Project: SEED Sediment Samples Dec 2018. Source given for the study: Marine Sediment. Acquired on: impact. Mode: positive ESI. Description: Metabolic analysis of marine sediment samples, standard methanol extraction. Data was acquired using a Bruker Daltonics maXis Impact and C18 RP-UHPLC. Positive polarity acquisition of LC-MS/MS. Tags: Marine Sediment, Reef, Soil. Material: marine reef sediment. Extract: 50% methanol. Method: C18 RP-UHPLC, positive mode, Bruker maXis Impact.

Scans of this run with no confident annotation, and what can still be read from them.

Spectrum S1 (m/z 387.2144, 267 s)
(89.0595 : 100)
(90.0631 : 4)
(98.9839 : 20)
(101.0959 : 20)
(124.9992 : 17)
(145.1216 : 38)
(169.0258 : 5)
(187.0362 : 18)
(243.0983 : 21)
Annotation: Likely bis[2-(2-butoxyethoxy)ethyl] hydrogen phosphate, CCCCOCCOCCOP(=O)(O)OCCOCCOCCCC (C16H35O8P, [M+H]+). Likely class: Organic phosphoric acids and derivatives.
Fragment ions: m/z 243.0983 C8H20O6P+ (*OP(=O)(O)OCCOCCOCCCC) | m/z 187.0362 C4H12O6P+ | m/z 169.0258 C4H10O5P+ | m/z 145.1216 C8H17O2+ (*CCOCCOCCCC) | m/z 124.9992 C2H6O4P+ | m/z 101.0959 C6H13O+ (*CCOCCCC) | m/z 98.9839 H4O4P+ | m/z 89.0595 C4H9O2+
Structure candidates for C16H35O8P [M+H]+, most likely first: bis[2-(2-butoxyethoxy)ethyl] hydrogen phosphate, CCCCOCCOCCOP(=O)(O)OCCOCCOCCCC, p=0.70 | none of these, p=0.30

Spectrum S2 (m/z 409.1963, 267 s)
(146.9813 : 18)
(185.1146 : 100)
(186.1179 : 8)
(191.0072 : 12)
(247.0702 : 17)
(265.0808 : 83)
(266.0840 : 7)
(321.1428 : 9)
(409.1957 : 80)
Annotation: [M+Na]+ of C16H35O8P; best candidate, uncertain: bis[2-(2-butoxyethoxy)ethyl] hydrogen phosphate, CCCCOCCOCCOP(=O)(O)OCCOCCOCCCC. Likely class: Organic phosphoric acids and derivatives.
Fragment ions: m/z 409.1957 precursor | m/z 321.1428 C12H27NaO6P+ loss of C4H8O2 | m/z 265.0808 C8H19NaO6P+ | m/z 247.0702 C8H17NaO5P+ | m/z 191.0072 C4H9NaO5P+ | m/z 185.1146 C8H18NaO3+ | m/z 146.9813 C2H5NaO4P+
Structure candidates for C16H35O8P [M+Na]+, most likely first: bis[2-(2-butoxyethoxy)ethyl] hydrogen phosphate, CCCCOCCOCCOP(=O)(O)OCCOCCOCCCC, p=0.69 | none of these, p=0.31

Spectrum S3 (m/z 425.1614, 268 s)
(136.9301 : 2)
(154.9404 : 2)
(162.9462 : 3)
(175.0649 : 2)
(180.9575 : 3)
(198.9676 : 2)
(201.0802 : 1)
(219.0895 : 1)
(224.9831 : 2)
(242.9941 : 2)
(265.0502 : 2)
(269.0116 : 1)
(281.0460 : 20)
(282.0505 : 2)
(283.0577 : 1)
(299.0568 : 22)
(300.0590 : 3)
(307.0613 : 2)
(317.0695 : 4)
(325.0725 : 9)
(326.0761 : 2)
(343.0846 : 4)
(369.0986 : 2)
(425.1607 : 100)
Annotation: Reads as metal adduct ion.

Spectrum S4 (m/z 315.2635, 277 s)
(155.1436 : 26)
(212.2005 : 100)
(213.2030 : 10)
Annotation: [M+H]+ of C17H34N2O3; best candidate, uncertain: 2-[3-(decanoylamino)propyl-dimethylazaniumyl]acetate, CCCCCCCCCC(=O)NCCC[N+](C)(C)CC(=O)[O-].
Fragment ions: m/z 212.2005 C13H26NO+ | m/z 155.1436 C10H19O+
Structure candidates for C17H34N2O3 [M+H]+, most likely first: 2-[3-(decanoylamino)propyl-dimethylazaniumyl]acetate, CCCCCCCCCC(=O)NCCC[N+](C)(C)CC(=O)[O-], p=0.54 | none of these, p=0.46

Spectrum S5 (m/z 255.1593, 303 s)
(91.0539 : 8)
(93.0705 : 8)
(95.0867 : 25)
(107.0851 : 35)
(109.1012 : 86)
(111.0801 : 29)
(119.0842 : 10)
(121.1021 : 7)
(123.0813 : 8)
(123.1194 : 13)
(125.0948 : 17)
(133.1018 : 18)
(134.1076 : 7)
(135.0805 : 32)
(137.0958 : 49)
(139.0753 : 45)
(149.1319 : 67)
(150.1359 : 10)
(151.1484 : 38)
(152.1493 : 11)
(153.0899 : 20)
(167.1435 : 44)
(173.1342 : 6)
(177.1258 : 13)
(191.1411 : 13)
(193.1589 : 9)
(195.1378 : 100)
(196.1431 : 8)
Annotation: Ion C14H23O4+, likely [M+H]+ of C14H22O4; structure open.
Fragment ions: m/z 195.1378 C12H19O2+ loss of C2H4O2 | m/z 193.1589 C13H21O+ loss of CH2O3 | m/z 167.1435 C11H19O+ loss of C3H4O3 | m/z 153.0899 C9H13O2+ | m/z 151.1484 C11H19+ | m/z 149.1319 C11H17+ | m/z 139.0753 C8H11O2+ | m/z 137.0958 C9H13O+ | m/z 135.0805 C9H11O+ | m/z 133.1018 C10H13+ | m/z 111.0801 C7H11O+ | m/z 109.1012 C8H13+ | m/z 107.0851 C8H11+ | m/z 93.0705 C7H9+ | m/z 91.0539 C7H7+

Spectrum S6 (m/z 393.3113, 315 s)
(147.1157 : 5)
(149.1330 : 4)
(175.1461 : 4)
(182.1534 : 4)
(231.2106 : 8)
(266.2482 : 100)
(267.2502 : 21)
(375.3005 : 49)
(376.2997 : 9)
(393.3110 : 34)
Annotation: Mass differences fit H2O to 375.3005. Formula candidates: C23H41N2O3+ (46% of fragment height). The first would be C23H40N2O3 as [M+H]+. Assuming C23H41N2O3+: main product ions: 375.3005 C23H39N2O2+, 266.2482 C17H32NO+, 231.2106 C17H27+, 182.1534 C11H20NO+, 149.1330 C11H17+, 147.1157 C11H15+. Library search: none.

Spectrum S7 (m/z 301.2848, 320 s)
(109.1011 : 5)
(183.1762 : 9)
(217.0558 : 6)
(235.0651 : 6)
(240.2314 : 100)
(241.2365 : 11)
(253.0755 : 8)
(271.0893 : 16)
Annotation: Tentatively lauramidopropyl dimethylamine oxide, CCCCCCCCCCCC(=O)NCCC[N+](C)(C)[O-] or a related isomer (C17H36N2O2, [M+H]+). A better scan would help confirm this.
Fragment ions: m/z 240.2314 C15H30NO+ loss of C2H7NO | m/z 109.1011 C8H13+
Structure candidates for C17H36N2O2 [M+H]+, most likely first: lauramidopropyl dimethylamine oxide, CCCCCCCCCCCC(=O)NCCC[N+](C)(C)[O-], p=0.55 | none of these, p=0.45

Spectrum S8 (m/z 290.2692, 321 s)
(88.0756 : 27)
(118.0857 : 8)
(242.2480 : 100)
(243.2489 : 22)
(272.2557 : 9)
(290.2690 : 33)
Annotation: Tentative composition C16H36NO3+.
Fragment ions: m/z 290.2690 precursor | m/z 242.2480 C15H32NO+ loss of CH4O2 | m/z 118.0857 C5H12NO2+ | m/z 88.0756 C4H10NO+
Structure candidates for C16H36NO3 [M]+, most likely first: dodecyl-hydroxy-bis(2-hydroxyethyl)azanium, CCCCCCCCCCCC[N+](O)(CCO)CCO, p=0.43 | none of these, p=0.57

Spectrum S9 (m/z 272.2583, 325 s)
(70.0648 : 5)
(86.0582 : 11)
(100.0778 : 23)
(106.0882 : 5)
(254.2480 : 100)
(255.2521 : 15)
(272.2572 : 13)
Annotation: Tentative composition C16H34NO2+. A better scan would help confirm this.
Fragment ions: m/z 272.2572 precursor | m/z 254.2480 C16H32NO+ loss of H2O | m/z 70.0648 C4H8N+

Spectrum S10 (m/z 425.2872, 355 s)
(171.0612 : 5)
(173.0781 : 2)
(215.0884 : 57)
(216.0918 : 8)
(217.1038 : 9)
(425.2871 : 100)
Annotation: Ion C22H42NaO6+, likely [M+Na]+ of C22H42O6; structure open.
Fragment ions: m/z 425.2871 precursor | m/z 217.1038 C8H18NaO5+ | m/z 215.0884 C8H16NaO5+ | m/z 173.0781 C6H14NaO4+

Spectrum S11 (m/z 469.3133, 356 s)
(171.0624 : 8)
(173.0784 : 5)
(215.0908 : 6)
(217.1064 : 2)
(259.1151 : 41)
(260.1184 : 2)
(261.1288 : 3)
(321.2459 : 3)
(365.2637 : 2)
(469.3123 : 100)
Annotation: Formula candidates: C24H46NaO7+ (70% of fragment height). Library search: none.

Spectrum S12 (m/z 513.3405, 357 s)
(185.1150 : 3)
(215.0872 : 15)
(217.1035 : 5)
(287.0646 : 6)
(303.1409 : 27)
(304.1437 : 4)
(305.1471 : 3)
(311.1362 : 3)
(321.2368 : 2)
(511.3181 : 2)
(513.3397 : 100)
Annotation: Ion C26H50NaO8+, likely [M+Na]+ of C26H50O8; structure open. A better scan would help confirm this.
Fragment ions: m/z 513.3397 precursor | m/z 303.1409 C12H24NaO7+ | m/z 217.1035 C8H18NaO5+ | m/z 185.1150 C8H18NaO3+

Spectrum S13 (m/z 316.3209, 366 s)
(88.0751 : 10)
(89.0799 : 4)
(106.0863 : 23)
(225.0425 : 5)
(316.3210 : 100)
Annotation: Ion formula C19H42NO2+; adduct and structure open.
Fragment ions: m/z 316.3210 precursor | m/z 106.0863 C4H12NO2+ | m/z 88.0751 C4H10NO+
Structure candidates for C19H38O2 [M+NH4]+, most likely first: FA 19:0, CCCCCCCCCCCCCCCCCCC(=O)O, p=0.30 | Methyl stearate, CCCCCCCCCCCCCCCCCC(=O)OC, p=0.12 | none of these, p=0.58

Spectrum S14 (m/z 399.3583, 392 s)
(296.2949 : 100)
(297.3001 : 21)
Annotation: Tentatively pendecamaine, CCCCCCCCCCCCCCCC(=O)NCCC[N+](C)(C)CC(=O)[O-] or a related isomer (C23H46N2O3, [M+H]+). Likely class: Carboxylic acids and derivatives.
Fragment ions: m/z 296.2949 C19H38NO+
Structure candidates for C23H46N2O3 [M+H]+, most likely first: pendecamaine, CCCCCCCCCCCCCCCC(=O)NCCC[N+](C)(C)CC(=O)[O-], p=0.59 | none of these, p=0.41

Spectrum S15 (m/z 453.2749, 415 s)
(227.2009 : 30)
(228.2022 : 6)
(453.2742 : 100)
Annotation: [M+H]+ of C27H36N2O4; best candidate, uncertain: Repaglinide, CCOc1cc(CC(=O)NC(CC(C)C)c2ccccc2N2CCCCC2)ccc1C(=O)O. A better scan would help confirm this.
Fragment ions: m/z 453.2742 precursor | m/z 227.2009 C14H27O2+
Structure candidates for C27H36N2O4 [M+H]+, most likely first: Repaglinide, CCOc1cc(CC(=O)NC(CC(C)C)c2ccccc2N2CCCCC2)ccc1C(=O)O, p=0.56 | none of these, p=0.44

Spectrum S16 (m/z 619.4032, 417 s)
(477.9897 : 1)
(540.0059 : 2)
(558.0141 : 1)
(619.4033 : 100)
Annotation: Tentative composition C30H60NaO11+. A better scan would help confirm this.

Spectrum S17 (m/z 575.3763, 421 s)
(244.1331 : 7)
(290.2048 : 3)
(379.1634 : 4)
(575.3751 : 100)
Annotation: Tentative composition C28H56NaO10+. A better scan would help confirm this.

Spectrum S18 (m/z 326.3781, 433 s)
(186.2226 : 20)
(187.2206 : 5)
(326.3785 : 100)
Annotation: Ion formula C22H48N+; adduct and structure open. A better scan would help confirm this.

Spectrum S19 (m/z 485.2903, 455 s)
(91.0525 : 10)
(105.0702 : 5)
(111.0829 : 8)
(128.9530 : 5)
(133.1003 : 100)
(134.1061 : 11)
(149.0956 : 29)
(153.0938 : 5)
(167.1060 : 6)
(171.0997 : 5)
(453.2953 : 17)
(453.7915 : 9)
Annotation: [M+H]+ of C29H40O6; best candidate, uncertain: CCCc1ccc(C2OC(C(O)CO)C3OC(c4ccc(CCC)cc4)OC(CCC)C3O2)cc1. A better scan would help confirm this.
Fragment ions: m/z 167.1060 C10H15O2+ | m/z 149.0956 C10H13O+ | m/z 133.1003 C10H13+ | m/z 105.0702 C8H9+
Structure candidates for C29H40O6 [M+H]+, most likely first: CCCc1ccc(C2OC(C(O)CO)C3OC(c4ccc(CCC)cc4)OC(CCC)C3O2)cc1, p=0.56 | none of these, p=0.44
